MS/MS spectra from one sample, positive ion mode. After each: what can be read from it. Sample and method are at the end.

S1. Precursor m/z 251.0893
53.9782/52;54.0537/49;59.0496/113 C3H7O+;91.8896/89;97.0285/58 C5H5O2+;109.0651/155 C7H9O+;111.0806/82 C7H11O+;115.0756/103 C6H11O2+;123.0806/91;127.0758/78 C7H11O2+;141.0916/73 C8H13O2+;165.0516/61 C7H10NaO3+;169.0861/122 C9H13O3+;203.0596/143;209.0786/133 C9H14NaO4+;233.1176/84;251.0892/999 C11H16NaO5+ precursor
Result: Ion C11H16NaO5+, likely [M+Na]+ of C11H16O5; structure open. This scan alone may not settle the call. RT = 1.6 min

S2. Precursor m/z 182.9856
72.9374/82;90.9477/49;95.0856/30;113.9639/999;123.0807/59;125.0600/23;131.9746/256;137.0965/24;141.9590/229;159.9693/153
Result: Reads as inorganic or metal-containing ion. RT = 1.7 min

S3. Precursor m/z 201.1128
81.0700/116 C6H9+;109.0650/999 C7H9O+;110.0683/45;111.0442/83 C6H7O2+;123.0807/217;127.0756/55 C7H11O2+;141.0914/113 C8H13O2+;167.1068/23;169.0861/761 C9H13O3+;170.0894/45;187.0969/33
Result: Ion C10H17O4+, likely [M+H]+ of C10H16O4; structure open. RT = 1.7 min

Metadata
Sample origin: Mus musculus
MS platform: Q Exactive
Treatment: mono-colonized with Clostridium ramosum
Material: feces
Title: Mono-Colonized GF Reporter Mice
